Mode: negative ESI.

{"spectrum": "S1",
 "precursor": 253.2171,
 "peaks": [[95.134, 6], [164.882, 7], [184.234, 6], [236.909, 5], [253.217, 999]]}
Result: Tentative composition C16H29O2-. Observed at 2.2 min. Energy setting: 32.5.

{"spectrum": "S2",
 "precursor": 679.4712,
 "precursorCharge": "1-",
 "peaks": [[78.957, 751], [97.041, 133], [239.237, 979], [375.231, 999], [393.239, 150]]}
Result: Probably PA O-36:5, C39H69O7P, as [M-H]-. (p = 0.78). Observed at 3.1 min. Energy setting: 32.5.
Fragment ions: 239.237 C16H31O-; 375.231 C19H36O5P-

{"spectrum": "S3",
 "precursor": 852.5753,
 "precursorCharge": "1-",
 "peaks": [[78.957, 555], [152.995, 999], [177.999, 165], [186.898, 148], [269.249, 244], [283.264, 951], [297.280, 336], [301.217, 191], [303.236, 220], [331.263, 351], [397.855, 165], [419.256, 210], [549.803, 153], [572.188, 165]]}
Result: The ion is C47H83NO10P-. Observed at 3.2 min. Energy setting: 32.5.

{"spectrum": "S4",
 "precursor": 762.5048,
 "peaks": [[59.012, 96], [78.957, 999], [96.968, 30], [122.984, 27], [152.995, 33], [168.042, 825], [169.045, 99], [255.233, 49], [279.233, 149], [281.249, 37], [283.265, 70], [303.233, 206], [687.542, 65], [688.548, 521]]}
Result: Tentative composition C43H73NO8P-. Much of the strong signal is not assigned to this ion. The spectrum may be mixed. Observed at 3.2 min. Energy setting: 32.5.

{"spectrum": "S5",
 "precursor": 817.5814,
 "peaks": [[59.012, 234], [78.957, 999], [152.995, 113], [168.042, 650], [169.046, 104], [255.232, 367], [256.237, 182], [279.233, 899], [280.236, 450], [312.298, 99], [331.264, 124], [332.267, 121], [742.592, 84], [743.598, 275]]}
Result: Tentative composition C44H83NO10P-. What was isolated is the M+1 isotope of that ion. Observed at 3.3 min. Energy setting: 32.5.

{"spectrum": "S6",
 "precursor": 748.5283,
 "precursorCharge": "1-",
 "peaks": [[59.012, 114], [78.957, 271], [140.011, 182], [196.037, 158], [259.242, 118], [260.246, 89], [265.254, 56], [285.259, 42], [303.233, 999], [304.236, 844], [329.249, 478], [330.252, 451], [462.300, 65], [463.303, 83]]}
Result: Likely formula C43H76NO7P ([M-H]-, ion C43H75NO7P-). Class: Glycerophospholipids. (p = 0.95). Observed at 3.3 min. Energy setting: 32.5.
Fragment ions: 140.011 C2H7NO4P-; 196.037 C5H11NO5P-; 259.242 C19H31-; 265.254 C18H33O-; 285.259 C21H33-; 303.233 C20H31O2-; 329.249 C22H33O2-

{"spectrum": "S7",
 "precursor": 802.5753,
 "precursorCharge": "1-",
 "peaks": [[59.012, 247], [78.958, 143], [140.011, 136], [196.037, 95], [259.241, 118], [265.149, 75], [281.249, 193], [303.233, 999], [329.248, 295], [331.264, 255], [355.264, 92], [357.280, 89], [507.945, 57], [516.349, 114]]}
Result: Tentative composition C47H81NO7P-. (p = 0.70). Observed at 3.4 min. Energy setting: 32.5.
Fragment ions: 140.011 C6H4O4-•; 196.037 C5H11NO5P-; 281.249 C18H33O2-; 303.233 C20H31O2-; 329.248 C22H33O2-; 331.264 C22H35O2-; 355.264 C24H35O2-; 357.280 C24H37O2-

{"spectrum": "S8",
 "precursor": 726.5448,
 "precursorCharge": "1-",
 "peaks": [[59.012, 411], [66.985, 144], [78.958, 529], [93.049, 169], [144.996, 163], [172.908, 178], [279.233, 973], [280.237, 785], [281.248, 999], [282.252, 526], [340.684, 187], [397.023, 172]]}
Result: Likely formula C41H78NO7P ([M-H]-, ion C41H77NO7P-). Much of the strong signal is not assigned to this ion. Observed at 3.4 min. Energy setting: 32.5.

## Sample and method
Source: Homo sapiens
Instrument: Thermo Q Exactive Orbitrap
Study design: Untargeted lipidomics of whole blood from patients with maple syrup urine disease (MSUD), MSUD patients after liver transplantation, and healthy controls. The study asks how blood lipid profiles differ between these groups.
Material: whole blood
Extract: methanol
Method: reversed-phase C18, negative mode
Clinical group: maple syrup urine disease
This injection: chromatography: Reversed phase; Phenomenex Kinetex C18 (30 x 2.1mm,1.7um)
Study: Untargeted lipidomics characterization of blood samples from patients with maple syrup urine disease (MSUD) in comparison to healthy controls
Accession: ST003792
